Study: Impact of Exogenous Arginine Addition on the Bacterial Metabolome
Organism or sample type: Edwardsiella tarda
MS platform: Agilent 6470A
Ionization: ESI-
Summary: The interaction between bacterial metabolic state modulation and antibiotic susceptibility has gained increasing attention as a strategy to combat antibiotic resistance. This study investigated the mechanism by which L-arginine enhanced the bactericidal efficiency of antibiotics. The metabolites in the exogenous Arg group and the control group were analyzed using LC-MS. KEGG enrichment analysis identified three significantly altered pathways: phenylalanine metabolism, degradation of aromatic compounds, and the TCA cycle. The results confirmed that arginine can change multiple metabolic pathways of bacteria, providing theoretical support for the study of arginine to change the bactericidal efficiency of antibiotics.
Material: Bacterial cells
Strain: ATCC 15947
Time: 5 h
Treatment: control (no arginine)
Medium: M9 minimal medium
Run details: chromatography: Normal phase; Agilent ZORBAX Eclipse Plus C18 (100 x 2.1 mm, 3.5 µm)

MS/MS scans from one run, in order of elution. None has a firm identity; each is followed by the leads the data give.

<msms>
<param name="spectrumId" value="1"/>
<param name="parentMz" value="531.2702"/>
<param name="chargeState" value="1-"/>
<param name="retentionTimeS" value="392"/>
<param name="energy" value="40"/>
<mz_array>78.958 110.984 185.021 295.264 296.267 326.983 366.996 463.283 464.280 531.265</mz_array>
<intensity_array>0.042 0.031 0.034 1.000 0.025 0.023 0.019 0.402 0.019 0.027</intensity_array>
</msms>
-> C24H45NaO9P-; most likely C23H45O7P as [M-H+HCOONa]-. No structure assigned. This ion alone may not settle the call. (p = 0.73).
Assigned peaks: 78.958: O3P-; 295.264: C19H35O2-; 463.283: C23H44O7P-; 531.265: C24H45NaO9P- precursor

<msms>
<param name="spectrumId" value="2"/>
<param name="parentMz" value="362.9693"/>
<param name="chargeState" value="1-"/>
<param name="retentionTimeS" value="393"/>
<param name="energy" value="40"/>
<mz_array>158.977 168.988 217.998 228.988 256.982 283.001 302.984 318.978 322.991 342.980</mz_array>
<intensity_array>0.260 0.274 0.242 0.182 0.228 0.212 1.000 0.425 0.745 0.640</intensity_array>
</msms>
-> Neutral losses: CO2 to 318.978. The spectrum may be mixed.

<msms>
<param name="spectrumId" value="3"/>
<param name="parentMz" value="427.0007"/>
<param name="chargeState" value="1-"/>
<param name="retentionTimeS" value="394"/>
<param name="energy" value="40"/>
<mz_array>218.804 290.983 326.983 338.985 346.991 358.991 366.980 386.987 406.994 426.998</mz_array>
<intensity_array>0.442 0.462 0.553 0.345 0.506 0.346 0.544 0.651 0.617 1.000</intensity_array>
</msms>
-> Neutral losses: HF to 406.994, C2H4O2 to 366.980. The spectrum may be mixed.

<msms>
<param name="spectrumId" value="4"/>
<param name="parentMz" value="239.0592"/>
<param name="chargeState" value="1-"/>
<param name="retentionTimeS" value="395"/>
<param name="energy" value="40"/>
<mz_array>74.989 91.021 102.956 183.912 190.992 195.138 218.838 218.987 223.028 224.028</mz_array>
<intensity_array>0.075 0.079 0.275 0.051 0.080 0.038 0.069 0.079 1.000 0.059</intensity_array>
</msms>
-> Tentative formulas, best first: C8H15O6S- (23% of fragment height); C9H11N4O2S- (43% of fragment height). The spectrum may be mixed.

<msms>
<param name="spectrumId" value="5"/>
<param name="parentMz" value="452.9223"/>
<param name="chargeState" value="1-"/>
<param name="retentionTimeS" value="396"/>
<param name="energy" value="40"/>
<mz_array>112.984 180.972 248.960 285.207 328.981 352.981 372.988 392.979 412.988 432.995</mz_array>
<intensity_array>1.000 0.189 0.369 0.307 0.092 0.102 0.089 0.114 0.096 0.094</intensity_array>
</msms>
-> Likely inorganic or metal-containing ion. A better scan would help confirm this. (p = 0.78) The spectrum may be mixed.

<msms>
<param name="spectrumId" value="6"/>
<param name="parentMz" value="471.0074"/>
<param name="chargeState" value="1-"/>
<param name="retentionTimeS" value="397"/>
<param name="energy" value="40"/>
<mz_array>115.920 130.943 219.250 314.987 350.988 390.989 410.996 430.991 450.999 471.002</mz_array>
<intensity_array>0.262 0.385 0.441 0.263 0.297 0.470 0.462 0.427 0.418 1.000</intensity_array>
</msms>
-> Neutral losses: HF to 450.999. The spectrum may be mixed.

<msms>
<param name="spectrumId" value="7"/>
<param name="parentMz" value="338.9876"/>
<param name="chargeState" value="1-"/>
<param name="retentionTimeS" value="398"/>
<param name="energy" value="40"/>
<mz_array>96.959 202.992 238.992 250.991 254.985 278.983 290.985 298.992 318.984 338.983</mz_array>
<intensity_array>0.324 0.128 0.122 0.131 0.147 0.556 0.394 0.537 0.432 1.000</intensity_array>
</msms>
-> Neutral losses: CH4S to 290.985. The spectrum may be mixed.

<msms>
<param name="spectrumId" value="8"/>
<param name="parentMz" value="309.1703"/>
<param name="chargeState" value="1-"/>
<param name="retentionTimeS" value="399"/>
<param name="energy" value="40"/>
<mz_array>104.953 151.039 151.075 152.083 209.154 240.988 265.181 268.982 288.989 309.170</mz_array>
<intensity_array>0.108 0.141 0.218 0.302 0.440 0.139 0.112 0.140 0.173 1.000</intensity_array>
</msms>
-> C17H25O5-; most likely C17H26O5 as [M-H]-. No structure assigned. (p = 0.87) The spectrum may be mixed.
Assigned peaks: 151.039: C8H7O3-; 151.075: C9H11O2-; 152.083: C9H12O2-•; 209.154: C13H21O2-; 265.181: C16H25O3-; 309.170: C17H25O5- precursor

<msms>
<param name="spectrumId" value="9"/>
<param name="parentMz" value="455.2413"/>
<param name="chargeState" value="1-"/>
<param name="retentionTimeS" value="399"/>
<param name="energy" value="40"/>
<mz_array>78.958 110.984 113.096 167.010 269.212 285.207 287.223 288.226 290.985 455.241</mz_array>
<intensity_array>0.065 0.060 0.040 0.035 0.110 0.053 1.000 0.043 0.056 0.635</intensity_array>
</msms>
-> C20H40O9P-; most likely C18H37O7P as [M+CH3COO]-. No structure assigned. Likely class: Glycerophospholipids. This ion alone may not settle the call. (p = 0.88).
Assigned peaks: 78.958: O3P-; 110.984: CH4O4P-; 269.212: C16H29O3-; 285.207: C16H29O4-; 287.223: C16H31O4-; 455.241: C20H40O9P- precursor

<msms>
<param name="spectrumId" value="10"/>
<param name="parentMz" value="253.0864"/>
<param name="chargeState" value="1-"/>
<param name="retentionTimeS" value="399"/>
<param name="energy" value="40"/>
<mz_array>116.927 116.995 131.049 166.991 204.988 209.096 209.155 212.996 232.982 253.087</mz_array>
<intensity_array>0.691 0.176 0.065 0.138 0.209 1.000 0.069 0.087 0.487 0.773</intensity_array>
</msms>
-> C16H13O3-; most likely C16H14O3 as [M-H]-. No structure assigned. The spectrum may be mixed.

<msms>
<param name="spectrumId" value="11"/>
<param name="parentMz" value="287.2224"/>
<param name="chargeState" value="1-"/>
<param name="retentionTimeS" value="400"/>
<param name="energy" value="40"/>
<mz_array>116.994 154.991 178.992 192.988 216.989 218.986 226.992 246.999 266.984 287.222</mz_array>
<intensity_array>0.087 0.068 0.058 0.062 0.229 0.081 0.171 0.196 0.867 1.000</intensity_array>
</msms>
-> Ion formula probably C16H31O4-. The spectrum may be mixed.

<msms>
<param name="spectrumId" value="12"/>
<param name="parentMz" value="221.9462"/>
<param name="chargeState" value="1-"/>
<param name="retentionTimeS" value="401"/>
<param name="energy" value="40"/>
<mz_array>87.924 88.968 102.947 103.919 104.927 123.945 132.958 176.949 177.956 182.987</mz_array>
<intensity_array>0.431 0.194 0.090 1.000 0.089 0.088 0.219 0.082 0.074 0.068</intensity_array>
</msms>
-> Likely inorganic or metal-containing ion. (p = 0.80)

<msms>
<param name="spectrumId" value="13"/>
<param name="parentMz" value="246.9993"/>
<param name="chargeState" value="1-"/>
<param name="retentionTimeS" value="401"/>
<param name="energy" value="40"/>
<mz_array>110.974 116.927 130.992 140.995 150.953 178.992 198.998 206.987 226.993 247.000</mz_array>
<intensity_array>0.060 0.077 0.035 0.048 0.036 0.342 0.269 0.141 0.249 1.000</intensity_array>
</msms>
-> Ion formula probably C8H2F7O-. A better scan would help confirm this. (p = 0.70).
Assigned peaks: 226.993: C8HF6O-; 247.000: C8H2F7O- precursor

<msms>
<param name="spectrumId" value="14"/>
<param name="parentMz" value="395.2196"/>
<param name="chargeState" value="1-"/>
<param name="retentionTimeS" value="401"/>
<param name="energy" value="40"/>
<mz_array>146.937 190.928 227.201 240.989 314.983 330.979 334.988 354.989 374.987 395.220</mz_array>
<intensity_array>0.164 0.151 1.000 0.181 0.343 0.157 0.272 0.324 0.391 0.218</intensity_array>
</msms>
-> C18H36O7P-; most likely C18H37O7P as [M-H]-. No structure assigned. Some main peaks are unassigned, so the spectrum may be mixed. The spectrum may be mixed.

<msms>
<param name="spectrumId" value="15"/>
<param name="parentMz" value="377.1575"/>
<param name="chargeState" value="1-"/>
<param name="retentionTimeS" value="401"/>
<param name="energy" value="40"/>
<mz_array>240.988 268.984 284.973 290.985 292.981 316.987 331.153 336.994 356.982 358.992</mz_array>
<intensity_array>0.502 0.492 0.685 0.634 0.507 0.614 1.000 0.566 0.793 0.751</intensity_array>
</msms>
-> Ion formula C18H24F3O5-; adduct and structure open. This ion alone may not settle the call. Some main peaks are unassigned, so the spectrum may be mixed. The spectrum may be mixed.

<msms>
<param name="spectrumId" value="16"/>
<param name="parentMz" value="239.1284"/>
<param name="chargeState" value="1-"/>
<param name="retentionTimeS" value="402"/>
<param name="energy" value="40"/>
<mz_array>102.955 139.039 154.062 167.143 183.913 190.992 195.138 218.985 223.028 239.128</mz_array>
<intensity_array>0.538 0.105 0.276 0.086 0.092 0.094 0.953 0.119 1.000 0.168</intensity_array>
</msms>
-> C13H19O4-; most likely C13H20O4 as [M-H]-. No structure assigned. The spectrum may be mixed.

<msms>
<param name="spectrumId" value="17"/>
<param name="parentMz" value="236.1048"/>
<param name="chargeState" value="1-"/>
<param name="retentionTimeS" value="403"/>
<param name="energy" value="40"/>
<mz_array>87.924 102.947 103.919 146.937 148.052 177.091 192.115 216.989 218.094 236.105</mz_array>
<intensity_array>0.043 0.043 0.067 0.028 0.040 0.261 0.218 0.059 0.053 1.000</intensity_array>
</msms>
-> Neutral losses: H2O to 218.094, CO2 to 192.115.

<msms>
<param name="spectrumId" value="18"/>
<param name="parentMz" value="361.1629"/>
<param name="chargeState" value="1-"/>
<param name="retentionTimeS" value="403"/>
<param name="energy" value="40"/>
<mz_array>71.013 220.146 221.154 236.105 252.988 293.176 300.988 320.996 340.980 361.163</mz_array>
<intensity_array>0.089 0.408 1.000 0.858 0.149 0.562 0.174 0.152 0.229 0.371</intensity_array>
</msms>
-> Tentatively CC(C)(C)C1=CC(O)(CCC(=O)O)C=C(C(C)(C)C)C1=O (C17H26O4, [M-H+HCOONa]-). This ion alone may not settle the call. (p = 0.64).
Assigned peaks: 71.013: C3H3O2-; 220.146: C14H20O2-•; 221.154: C14H21O2-; 236.105: C13H16O4-•; 293.176: C17H25O4-; 361.163: C18H26NaO6- precursor

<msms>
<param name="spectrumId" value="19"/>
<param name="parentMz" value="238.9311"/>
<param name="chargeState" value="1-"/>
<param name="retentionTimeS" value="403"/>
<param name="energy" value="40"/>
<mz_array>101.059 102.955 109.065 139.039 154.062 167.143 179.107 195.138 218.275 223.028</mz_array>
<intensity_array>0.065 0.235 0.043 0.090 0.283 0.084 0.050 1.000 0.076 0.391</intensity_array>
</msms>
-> Likely salt cluster ion: C3H3O6ClNa3-. A better scan would help confirm this. (p = 0.92) The spectrum may be mixed.

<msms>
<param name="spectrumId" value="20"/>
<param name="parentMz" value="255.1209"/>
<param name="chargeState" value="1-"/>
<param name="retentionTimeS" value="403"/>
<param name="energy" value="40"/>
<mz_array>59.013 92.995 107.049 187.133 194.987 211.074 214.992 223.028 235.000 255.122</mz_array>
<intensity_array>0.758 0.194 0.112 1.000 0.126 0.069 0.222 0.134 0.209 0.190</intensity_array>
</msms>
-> C11H20NaO5-; most likely C10H20O3 as [M-H+HCOONa]-. No structure assigned. This ion alone may not settle the call. (p = 0.75) The spectrum may be mixed.
Assigned peaks: 59.013: C2H3O2-; 92.995: C3H2NaO2-; 107.049: C7H7O-; 187.133: C10H19O3-; 255.122: C11H20NaO5- precursor

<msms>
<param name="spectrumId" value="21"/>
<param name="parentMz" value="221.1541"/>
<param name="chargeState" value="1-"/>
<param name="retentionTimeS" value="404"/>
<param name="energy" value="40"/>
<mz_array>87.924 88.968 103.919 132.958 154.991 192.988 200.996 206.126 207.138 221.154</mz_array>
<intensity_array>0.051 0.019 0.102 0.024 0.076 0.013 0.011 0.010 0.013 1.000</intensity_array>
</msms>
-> Ion formula C14H21O2-; adduct and structure open. Possibly formed in the source.

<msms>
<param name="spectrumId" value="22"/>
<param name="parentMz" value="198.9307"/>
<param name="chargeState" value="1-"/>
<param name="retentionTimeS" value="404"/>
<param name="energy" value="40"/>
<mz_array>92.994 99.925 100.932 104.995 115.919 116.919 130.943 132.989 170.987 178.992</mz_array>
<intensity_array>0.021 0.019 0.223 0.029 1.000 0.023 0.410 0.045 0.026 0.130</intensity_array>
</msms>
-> Likely inorganic or metal-containing ion. (p = 0.80)

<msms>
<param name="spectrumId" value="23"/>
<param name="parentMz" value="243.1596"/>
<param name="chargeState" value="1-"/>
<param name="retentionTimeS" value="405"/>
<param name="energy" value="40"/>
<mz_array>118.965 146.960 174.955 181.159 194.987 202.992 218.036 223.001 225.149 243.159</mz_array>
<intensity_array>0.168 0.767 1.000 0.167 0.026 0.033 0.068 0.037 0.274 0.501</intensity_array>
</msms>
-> [M-H]- of C13H24O4; probably Brassylic acid, O=C(O)CCCCCCCCCCCC(=O)O or a near isomer. Some main peaks are unassigned, so the spectrum may be mixed. The spectrum may be mixed.

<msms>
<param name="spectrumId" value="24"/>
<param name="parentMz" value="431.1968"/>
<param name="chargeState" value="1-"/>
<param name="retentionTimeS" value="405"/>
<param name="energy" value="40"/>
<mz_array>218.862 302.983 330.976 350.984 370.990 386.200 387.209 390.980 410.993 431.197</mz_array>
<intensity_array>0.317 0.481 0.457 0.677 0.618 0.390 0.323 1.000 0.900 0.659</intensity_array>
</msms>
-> Ion formula C18H37ClO7P-; adduct and structure open. This ion alone may not settle the call. Some main peaks are unassigned, so the spectrum may be mixed. The spectrum may be mixed.

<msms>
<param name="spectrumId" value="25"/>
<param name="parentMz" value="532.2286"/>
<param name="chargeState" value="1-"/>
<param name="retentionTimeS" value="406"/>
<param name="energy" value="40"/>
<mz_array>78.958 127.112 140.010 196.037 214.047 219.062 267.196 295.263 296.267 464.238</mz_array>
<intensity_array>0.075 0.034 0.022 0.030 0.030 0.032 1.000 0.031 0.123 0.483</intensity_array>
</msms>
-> Probably PE 16:1, C21H40NO8P, as [M-H+HCOONa]-. This ion alone may not settle the call. (p = 0.81).
Assigned peaks: 78.958: O3P-; 267.196: C16H27O3-

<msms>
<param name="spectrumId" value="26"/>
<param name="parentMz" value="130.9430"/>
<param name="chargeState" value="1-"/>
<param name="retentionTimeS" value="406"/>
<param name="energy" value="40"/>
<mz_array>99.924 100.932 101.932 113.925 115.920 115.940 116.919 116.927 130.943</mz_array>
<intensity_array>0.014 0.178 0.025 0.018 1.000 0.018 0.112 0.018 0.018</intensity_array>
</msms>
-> Likely inorganic or metal-containing ion. (p = 0.80)

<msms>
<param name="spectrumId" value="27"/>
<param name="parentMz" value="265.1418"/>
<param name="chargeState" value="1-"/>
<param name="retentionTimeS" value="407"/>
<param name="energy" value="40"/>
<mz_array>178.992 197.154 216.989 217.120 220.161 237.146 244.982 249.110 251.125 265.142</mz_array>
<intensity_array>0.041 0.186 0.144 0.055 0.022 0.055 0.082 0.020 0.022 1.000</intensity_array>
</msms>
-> [M+Na-2H]- of C13H24O4; probably Brassylic acid, O=C(O)CCCCCCCCCCCC(=O)O or a near isomer. Likely class: Fatty Acyls. This ion alone may not settle the call. (p = 0.70).
Assigned peaks: 197.154: C12H21O2-; 217.120: C12H18NaO2-; 237.146: C12H22NaO3-; 249.110: C12H18NaO4-; 251.125: C12H20NaO4-; 265.142: C13H22NaO4- precursor

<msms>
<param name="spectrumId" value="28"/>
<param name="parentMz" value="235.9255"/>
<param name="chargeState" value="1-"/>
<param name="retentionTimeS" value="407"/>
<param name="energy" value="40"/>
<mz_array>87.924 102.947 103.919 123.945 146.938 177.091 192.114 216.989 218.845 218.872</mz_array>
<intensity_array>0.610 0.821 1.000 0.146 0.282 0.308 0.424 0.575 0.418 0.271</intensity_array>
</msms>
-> Likely iron adduct ion: FeC4H4O8-. (p = 0.58)

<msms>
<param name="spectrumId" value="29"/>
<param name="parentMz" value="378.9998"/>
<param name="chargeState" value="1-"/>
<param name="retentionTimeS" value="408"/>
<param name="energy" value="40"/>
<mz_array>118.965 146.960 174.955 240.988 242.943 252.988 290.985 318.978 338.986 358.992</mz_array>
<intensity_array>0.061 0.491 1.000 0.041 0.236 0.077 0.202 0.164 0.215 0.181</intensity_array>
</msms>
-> Likely inorganic or metal-containing ion. (p = 0.80) The spectrum may be mixed.

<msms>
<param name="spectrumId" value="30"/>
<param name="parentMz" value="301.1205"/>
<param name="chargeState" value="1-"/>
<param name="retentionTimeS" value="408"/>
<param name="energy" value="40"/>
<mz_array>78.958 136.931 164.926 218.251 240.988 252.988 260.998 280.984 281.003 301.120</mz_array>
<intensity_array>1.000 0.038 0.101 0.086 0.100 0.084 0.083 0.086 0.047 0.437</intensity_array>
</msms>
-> C14H22O5P-; most likely C14H23O5P as [M-H]-. No structure assigned. (p = 0.85) The spectrum may be mixed.
Assigned peaks: 78.958: O3P-; 301.120: C14H22O5P- precursor

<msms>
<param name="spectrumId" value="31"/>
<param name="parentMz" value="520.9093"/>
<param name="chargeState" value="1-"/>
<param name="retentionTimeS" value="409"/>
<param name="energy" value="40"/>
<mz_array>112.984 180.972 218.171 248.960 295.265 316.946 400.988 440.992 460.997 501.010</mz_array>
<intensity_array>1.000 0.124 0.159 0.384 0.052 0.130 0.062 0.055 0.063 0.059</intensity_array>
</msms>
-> Likely inorganic or metal-containing ion. (p = 0.80) The spectrum may be mixed.

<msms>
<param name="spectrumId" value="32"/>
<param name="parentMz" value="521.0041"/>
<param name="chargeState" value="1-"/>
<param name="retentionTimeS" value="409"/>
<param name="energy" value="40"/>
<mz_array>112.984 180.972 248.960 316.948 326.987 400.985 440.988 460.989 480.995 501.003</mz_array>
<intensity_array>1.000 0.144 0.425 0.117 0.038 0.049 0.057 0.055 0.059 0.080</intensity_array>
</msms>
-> Likely inorganic or metal-containing ion. (p = 0.80) The spectrum may be mixed.

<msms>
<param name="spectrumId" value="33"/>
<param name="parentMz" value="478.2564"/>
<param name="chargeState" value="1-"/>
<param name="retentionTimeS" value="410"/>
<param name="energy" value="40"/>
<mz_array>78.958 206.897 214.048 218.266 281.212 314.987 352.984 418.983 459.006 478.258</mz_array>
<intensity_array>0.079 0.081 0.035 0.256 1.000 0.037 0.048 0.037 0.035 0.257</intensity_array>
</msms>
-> Tentative formulas, best first: C22H41NO8P- (43% of fragment height). If right, neutral C22H42NO8P, [M-H]-. If C22H41NO8P-: assigned ions: 281.212 C17H29O3-, 78.958 O3P-. The spectrum may be mixed.

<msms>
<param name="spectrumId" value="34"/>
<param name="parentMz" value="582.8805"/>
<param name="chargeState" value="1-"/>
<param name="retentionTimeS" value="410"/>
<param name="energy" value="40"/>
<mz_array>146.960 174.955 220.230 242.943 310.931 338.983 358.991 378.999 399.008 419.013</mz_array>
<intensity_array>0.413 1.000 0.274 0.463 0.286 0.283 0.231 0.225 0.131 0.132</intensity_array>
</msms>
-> Likely inorganic or metal-containing ion. A better scan would help confirm this. (p = 0.78) The spectrum may be mixed.
